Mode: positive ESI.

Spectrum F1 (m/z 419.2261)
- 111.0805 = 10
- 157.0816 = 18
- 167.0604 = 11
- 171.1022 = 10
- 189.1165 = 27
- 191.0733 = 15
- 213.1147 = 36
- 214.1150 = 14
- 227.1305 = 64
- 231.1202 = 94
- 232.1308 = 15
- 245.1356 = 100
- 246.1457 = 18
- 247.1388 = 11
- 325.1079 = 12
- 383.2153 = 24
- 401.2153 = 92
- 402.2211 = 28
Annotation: Ion formula probably C20H35O9+. This scan alone may not settle the call. Much of the strong signal is not assigned to this ion. RT 4.1 min.

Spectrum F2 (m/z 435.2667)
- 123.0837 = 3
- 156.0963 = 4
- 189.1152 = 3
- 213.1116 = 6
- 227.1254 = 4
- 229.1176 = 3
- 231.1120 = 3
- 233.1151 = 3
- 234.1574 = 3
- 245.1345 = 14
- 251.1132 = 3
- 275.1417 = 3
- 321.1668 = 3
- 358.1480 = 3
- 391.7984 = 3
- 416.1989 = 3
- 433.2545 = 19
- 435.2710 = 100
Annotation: No confident match or formula. RT 4.1 min.

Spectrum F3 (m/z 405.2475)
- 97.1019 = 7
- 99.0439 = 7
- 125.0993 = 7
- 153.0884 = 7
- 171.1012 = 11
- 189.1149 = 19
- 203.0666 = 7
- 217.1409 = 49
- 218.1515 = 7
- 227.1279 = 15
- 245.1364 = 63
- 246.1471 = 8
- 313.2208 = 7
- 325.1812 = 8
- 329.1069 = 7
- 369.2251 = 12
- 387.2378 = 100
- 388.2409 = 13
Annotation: Ion formula probably C20H37O8+. RT 4.1 min.
Peak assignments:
- 97.1019 C7H13+
- 99.0439 C5H7O2+
- 171.1012 C9H15O3+
- 227.1279 C12H19O4+
- 245.1364 C12H21O5+
- 369.2251 C20H33O6+
- 387.2378 C20H35O7+

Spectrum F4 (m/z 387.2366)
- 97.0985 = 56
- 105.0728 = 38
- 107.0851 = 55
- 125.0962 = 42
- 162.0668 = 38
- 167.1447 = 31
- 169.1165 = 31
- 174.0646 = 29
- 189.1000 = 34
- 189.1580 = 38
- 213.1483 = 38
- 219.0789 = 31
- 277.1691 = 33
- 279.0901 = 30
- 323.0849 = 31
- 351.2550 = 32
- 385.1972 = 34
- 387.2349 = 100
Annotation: The ion is C20H35O7+. This ion alone may not settle the call. Much of the strong signal is not assigned to this ion. RT 4.1 min.

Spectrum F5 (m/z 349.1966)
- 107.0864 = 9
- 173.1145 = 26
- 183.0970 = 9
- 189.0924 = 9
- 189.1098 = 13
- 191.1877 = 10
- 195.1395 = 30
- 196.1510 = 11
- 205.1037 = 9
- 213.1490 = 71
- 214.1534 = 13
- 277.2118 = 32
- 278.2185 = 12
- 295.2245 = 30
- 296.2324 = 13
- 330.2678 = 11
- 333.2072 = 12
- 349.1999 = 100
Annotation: Ion formula probably C18H30NaO5+. This scan alone may not settle the call. RT 4.2 min.

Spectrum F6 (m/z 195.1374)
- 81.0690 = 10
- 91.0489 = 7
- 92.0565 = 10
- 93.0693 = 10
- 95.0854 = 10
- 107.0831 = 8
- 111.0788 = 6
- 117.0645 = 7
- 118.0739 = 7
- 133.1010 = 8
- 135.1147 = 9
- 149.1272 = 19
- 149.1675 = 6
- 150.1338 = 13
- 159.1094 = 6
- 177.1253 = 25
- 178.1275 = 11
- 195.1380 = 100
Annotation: The ion is C12H19O2+. RT 4.2 min.

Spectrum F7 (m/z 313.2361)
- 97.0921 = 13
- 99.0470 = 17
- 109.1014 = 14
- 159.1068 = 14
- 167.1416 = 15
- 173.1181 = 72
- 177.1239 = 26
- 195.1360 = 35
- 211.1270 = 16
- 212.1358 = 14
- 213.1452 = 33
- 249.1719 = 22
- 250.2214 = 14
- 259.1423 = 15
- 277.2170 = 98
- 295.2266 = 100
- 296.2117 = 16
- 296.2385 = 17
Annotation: C18H33O4+; most likely C18H32O4 as [M+H]+. No structure assigned. RT 4.2 min.

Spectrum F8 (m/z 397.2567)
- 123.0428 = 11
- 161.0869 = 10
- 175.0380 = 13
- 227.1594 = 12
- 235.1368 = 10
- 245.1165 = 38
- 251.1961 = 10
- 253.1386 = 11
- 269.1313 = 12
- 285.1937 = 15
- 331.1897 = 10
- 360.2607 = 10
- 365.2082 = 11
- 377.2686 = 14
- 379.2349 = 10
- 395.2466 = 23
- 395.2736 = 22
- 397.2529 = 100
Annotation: Ion formula probably C20H38NaO6+. This ion alone may not settle the call. RT 4.2 min.

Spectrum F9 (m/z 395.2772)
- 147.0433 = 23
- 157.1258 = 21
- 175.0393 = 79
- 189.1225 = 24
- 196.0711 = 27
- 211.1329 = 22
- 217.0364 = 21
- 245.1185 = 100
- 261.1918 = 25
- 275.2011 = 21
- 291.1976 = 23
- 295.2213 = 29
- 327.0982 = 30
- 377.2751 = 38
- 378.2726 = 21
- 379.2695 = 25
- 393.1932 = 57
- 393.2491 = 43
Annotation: The ion is C23H39O5+. This scan alone may not settle the call. Much of the strong signal is not assigned to this ion. RT 4.2 min.

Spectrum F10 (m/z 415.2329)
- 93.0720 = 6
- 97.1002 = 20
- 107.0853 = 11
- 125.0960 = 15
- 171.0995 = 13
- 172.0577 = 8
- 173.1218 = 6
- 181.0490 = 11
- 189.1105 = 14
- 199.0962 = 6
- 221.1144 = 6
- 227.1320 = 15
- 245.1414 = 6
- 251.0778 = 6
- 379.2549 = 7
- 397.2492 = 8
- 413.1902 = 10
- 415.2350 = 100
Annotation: Ion formula probably C21H35O8+. This ion alone may not settle the call. RT 4.3 min.

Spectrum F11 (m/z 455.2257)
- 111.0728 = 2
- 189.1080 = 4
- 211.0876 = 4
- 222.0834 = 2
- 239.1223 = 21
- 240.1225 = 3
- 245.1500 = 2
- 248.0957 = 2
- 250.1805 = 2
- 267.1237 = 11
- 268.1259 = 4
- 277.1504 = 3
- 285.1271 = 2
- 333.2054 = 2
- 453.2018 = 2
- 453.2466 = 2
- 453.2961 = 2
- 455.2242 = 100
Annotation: Ion formula probably C21H36NaO9+. This ion alone may not settle the call. RT 4.3 min.

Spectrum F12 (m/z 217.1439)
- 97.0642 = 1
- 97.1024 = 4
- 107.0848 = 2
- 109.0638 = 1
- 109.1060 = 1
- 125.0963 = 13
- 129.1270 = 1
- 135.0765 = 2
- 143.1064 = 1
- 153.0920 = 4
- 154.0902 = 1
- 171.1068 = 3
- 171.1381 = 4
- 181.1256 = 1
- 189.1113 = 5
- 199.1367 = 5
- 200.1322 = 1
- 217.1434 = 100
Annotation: Tentatively azelaic acid monoethyl ester, CCOC(=O)CCCCCCCC(=O)O (C11H20O4, [M+H]+). RT 4.3 min.
Candidates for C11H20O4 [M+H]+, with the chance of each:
- azelaic acid monoethyl ester, CCOC(=O)CCCCCCCC(=O)O (0.69)
- other (0.31)
Peak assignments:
- 97.0642 C6H9O+
- 97.1024 C7H13+
- 107.0848 C8H11+
- 109.0638 C7H9O+
- 125.0963 C8H13O+
- 129.1270 C8H17O+
- 143.1064 C8H15O2+
- 153.0920 C9H13O2+
- 171.1381 C10H19O2+
- 189.1113 C9H17O4+
- 217.1434 precursor

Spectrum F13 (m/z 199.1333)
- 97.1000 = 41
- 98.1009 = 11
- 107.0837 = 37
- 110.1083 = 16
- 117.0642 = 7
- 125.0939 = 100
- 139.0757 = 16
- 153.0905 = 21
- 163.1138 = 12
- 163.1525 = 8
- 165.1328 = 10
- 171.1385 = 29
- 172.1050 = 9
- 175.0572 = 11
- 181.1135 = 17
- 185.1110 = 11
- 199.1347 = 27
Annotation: The ion is C11H19O3+. This scan alone may not settle the call. Much of the strong signal is not assigned to this ion. RT 4.3 min.

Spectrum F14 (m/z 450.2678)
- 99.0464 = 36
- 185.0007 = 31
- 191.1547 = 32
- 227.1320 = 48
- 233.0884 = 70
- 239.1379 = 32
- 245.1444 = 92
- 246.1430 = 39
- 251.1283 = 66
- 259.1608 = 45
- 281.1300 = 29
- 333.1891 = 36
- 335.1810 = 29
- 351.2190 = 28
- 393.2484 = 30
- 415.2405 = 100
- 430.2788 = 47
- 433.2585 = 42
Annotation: The ion is C21H40NO9+. This scan alone may not settle the call. RT 4.3 min.

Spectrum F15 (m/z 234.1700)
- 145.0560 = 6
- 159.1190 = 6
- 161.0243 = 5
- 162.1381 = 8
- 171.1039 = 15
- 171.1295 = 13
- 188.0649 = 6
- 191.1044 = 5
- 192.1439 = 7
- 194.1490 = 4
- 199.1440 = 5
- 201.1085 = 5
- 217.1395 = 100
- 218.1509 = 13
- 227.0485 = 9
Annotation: The ion is C11H24NO4+. This scan alone may not settle the call. RT 4.3 min.

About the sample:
Organism or sample type: Homo sapiens
Instrument: maXis
Preparation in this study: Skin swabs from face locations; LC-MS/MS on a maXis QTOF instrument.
Time: day 1, 4 hours after first use
Material: facial skin swab
Treatment: Colgate facial cleanser
Dataset: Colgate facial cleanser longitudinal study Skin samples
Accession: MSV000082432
